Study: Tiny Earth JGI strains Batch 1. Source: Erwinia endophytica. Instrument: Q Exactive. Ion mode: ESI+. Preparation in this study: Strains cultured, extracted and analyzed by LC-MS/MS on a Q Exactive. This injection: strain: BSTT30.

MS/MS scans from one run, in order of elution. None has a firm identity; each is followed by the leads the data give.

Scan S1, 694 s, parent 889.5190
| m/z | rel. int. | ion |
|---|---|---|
| 70.0660 | 999 | C4H8N+ |
| 86.0974 | 60 | C5H12N+ |
| 120.0813 | 60 | C8H10N+ |
| 126.0558 | 49 | C6H8NO2+ |
| 127.0869 | 62 | C6H11N2O+ |
| 148.0228 | 50 |  |
| 155.0818 | 249 | C7H11N2O2+ |
| 155.0928 | 55 | C6H11N4O+ |
| 161.8653 | 51 |  |
| 183.1498 | 77 | C10H19N2O+ |
| 217.1336 | 105 | C13H17N2O+ |
| 226.1192 | 104 | C10H16N3O3+ |
| 229.1553 | 567 | C11H21N2O3+ |
| 235.1445 | 54 | C13H19N2O2+ |
| 245.1286 | 90 | C14H17N2O2+ |
| 263.1395 | 67 | C14H19N2O3+ |
| 286.1774 | 192 | C13H24N3O4+ |
| 300.9523 | 53 |  |
| 383.2298 | 748 |  |
| 399.2074 | 48 | C26H27N2O2+ |
| 428.2146 | 81 |  |
| 436.9491 | 47 |  |
| 539.6082 | 56 |  |
| 627.3513 | 103 |  |
| 629.3615 | 50 |  |
| 673.0590 | 64 |  |
| 776.4334 | 85 | C39H59N7NaO8+ |
| 889.5173 | 648 | C45H70N8NaO9+ (precursor) |
Result: Ion C45H70N8NaO9+, likely [M+Na]+ of C45H70N8O9; structure open. Another ion of the same compound would help confirm this. Estimated probability 0.72.

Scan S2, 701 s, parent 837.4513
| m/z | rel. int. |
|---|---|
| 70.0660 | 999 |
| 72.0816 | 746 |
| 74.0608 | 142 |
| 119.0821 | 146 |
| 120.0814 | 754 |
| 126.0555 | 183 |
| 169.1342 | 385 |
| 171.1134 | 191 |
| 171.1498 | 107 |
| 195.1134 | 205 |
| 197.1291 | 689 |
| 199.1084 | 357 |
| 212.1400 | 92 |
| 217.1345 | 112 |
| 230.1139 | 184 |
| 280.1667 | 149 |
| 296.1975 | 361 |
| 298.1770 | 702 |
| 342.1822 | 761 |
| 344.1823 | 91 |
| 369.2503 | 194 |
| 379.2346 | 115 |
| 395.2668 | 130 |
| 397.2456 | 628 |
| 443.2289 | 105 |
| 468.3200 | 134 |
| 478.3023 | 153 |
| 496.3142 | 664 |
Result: Small ions: 171.1498 C9H19N2O+, 171.1134 C8H15N2O2+, 169.1342 C9H17N2O+, 126.0555 C6H8NO2+, 120.0814 C8H10N+, 119.0821 C4H11N2O2+. No formula scored well. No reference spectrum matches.

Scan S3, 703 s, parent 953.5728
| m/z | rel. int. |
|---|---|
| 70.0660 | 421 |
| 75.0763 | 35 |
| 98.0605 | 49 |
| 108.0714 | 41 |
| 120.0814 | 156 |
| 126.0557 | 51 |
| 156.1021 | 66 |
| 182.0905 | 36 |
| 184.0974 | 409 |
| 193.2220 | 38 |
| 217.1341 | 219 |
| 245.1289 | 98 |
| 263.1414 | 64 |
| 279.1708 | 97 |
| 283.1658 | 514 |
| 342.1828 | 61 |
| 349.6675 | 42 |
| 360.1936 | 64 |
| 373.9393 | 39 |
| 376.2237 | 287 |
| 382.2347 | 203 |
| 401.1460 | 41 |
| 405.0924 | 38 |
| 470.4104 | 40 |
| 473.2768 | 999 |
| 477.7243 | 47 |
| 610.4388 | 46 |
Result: Small ions: 156.1021 C8H14NO2+, 126.0557 C6H8NO2+, 120.0814 C8H10N+. No formula scored well. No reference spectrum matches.

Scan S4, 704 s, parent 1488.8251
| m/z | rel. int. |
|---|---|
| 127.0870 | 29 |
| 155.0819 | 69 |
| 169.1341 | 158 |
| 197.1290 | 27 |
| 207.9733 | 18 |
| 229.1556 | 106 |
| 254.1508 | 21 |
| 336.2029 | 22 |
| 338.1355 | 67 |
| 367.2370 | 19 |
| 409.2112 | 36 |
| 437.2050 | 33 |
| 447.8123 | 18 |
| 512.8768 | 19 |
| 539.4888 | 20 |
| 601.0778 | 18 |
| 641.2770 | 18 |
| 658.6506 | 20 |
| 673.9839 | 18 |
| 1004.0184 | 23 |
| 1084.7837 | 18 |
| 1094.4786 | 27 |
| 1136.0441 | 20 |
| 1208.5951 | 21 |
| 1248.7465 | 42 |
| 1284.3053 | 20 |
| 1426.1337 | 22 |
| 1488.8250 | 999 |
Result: Small ions: 169.1341 C9H17N2O+, 155.0819 C7H11N2O2+, 127.0870 C6H11N2O+. No formula scored well. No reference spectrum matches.

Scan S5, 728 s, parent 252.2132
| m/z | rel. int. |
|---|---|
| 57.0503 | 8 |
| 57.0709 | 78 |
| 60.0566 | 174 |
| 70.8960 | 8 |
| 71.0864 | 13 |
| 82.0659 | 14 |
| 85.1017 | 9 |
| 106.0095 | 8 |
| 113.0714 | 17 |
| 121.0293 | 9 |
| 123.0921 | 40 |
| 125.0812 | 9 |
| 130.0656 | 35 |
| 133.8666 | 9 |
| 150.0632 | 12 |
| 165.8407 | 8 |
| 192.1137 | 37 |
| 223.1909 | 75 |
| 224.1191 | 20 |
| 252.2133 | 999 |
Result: No formula scored well. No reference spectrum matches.

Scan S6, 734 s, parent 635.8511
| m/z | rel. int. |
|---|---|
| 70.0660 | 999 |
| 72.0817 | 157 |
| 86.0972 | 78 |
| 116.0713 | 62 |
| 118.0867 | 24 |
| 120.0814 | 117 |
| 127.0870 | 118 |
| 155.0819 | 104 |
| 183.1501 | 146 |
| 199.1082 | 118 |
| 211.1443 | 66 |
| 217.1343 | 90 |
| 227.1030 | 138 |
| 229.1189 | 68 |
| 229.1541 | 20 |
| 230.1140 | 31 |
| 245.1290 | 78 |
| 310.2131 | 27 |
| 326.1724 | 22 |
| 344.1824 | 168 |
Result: Small ions: 155.0819 C7H11N2O2+, 127.0870 C6H11N2O+, 120.0814 C8H10N+, 116.0713 C5H10NO2+, 86.0972 C5H12N+. No formula scored well. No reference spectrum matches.

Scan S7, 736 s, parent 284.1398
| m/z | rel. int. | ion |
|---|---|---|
| 82.0659 | 108 | C5H8N+ |
| 114.0919 | 77 | C6H12NO+ |
| 143.0607 | 43 | C9H7N2+ |
| 213.0664 | 27 |  |
| 224.1186 | 122 | C14H14N3+ |
| 238.0979 | 34 |  |
| 252.1137 | 914 | C15H14N3O+ |
| 253.1214 | 60 |  |
| 254.1293 | 31 |  |
| 284.1400 | 999 | C16H18N3O2+ (precursor) |
Result: Ion C16H18N3O2+, likely [M+H]+ of C16H17N3O2; structure open. Estimated probability 0.86.

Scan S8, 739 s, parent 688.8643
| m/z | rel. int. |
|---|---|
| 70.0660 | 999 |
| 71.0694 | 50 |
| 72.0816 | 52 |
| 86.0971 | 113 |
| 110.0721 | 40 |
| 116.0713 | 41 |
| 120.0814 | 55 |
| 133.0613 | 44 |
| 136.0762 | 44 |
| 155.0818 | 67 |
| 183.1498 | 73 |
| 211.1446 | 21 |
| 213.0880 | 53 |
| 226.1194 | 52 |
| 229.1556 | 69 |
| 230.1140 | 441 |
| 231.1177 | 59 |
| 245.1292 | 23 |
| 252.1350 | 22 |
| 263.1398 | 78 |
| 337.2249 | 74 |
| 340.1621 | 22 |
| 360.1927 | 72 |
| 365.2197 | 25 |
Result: Small ions: 155.0818 C7H11N2O2+, 120.0814 C8H10N+, 86.0971 C5H12N+. No formula scored well. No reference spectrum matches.

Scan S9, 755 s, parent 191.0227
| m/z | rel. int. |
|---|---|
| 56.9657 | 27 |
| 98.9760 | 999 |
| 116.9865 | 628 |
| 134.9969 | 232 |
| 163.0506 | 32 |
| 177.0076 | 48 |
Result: Probably not a sample metabolite as such: calcium adduct ion, CaC5H11O5+. Estimated probability 0.88.

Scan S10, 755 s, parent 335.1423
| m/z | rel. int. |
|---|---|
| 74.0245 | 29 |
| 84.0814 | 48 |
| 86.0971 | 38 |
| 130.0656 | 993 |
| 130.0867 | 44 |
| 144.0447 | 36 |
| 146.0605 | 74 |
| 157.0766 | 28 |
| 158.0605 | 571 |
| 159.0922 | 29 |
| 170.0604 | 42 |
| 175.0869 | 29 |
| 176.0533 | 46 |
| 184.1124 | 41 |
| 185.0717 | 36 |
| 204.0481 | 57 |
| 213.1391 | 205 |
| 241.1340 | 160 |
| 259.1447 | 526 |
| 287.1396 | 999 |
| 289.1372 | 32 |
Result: Precursor loses CH4S to 287.1396. Formula candidates: C17H23N2O3S+ (98% of fragment height). The first would be C17H22N2O3S as [M+H]+. Under C17H23N2O3S+: main product ions: 287.1396 C16H19N2O3+, 259.1447 C15H19N2O2+, 241.1340 C15H17N2O+, 213.1391 C14H17N2+, 204.0481 C11H10NOS+, 184.1124 C13H14N+, 176.0533 C10H10NS+, 170.0604 C11H8NO+, 158.0605 C10H8NO+, 146.0605 C9H8NO+, 130.0867 C6H12NO2+, 130.0656 C9H8N+, 84.0814 C5H10N+. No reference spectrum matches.

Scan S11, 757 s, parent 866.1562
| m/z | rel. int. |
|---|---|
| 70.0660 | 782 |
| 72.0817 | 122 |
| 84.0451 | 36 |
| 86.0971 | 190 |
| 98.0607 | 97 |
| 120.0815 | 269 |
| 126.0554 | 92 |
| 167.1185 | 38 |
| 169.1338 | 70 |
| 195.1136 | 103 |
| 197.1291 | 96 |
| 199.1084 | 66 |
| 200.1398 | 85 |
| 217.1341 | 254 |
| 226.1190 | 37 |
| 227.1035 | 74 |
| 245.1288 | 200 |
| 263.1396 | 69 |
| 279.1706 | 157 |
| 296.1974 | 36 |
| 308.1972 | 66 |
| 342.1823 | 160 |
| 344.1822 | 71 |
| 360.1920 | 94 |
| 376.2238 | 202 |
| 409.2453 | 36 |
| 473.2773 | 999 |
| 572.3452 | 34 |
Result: Small ions: 169.1338 C9H17N2O+, 126.0554 C6H8NO2+, 120.0815 C8H10N+, 98.0607 C5H8NO+, 86.0971 C5H12N+. No formula scored well. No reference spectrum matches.

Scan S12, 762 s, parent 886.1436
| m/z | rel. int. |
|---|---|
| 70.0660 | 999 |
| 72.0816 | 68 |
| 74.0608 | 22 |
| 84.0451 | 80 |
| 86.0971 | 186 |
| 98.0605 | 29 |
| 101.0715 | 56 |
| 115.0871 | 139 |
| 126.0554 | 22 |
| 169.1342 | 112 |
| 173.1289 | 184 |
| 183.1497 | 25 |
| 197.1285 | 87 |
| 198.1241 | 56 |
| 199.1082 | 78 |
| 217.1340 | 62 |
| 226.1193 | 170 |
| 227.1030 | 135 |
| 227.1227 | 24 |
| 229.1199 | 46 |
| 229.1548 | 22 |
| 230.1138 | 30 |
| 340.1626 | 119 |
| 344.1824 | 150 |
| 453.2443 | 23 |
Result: Small ions: 173.1289 C8H17N2O2+, 169.1342 C9H17N2O+, 115.0871 C5H11N2O+, 101.0715 C4H9N2O+, 86.0971 C5H12N+, 84.0451 C4H6NO+. No formula scored well. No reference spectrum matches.

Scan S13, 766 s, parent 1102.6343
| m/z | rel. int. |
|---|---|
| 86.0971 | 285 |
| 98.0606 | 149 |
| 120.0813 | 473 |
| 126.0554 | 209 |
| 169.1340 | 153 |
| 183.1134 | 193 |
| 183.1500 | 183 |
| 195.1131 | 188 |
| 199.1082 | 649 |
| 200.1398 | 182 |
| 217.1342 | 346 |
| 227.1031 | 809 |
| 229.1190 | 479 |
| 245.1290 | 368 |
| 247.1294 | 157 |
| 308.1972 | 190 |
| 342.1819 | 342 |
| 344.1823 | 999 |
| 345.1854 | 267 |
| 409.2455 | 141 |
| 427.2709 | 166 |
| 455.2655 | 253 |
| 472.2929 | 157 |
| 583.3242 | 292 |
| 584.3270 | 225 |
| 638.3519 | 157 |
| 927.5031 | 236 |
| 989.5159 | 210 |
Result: Small ions: 169.1340 C9H17N2O+, 126.0554 C6H8NO2+, 120.0813 C8H10N+, 98.0606 C5H8NO+, 86.0971 C5H12N+. No formula scored well. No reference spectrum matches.

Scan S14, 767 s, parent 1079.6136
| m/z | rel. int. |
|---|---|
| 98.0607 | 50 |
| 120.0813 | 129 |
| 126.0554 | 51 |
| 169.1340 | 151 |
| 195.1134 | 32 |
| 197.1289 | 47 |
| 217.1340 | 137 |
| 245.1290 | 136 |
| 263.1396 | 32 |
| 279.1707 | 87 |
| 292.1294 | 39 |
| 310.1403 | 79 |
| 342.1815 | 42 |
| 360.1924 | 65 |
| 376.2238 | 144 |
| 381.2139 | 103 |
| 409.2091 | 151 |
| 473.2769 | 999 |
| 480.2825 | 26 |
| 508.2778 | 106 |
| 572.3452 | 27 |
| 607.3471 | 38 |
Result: Small ions: 169.1340 C9H17N2O+, 126.0554 C6H8NO2+, 120.0813 C8H10N+. No formula scored well. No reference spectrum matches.

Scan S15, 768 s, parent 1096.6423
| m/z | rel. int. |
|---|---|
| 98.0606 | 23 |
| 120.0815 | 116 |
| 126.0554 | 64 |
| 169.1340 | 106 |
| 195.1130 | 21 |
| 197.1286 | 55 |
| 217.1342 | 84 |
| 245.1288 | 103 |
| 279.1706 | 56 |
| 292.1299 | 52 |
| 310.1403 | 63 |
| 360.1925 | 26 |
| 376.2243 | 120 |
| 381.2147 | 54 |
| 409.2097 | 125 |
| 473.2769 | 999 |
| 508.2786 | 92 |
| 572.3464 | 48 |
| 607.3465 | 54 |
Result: Small ions: 169.1340 C9H17N2O+, 126.0554 C6H8NO2+, 120.0815 C8H10N+. No formula scored well. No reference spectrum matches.
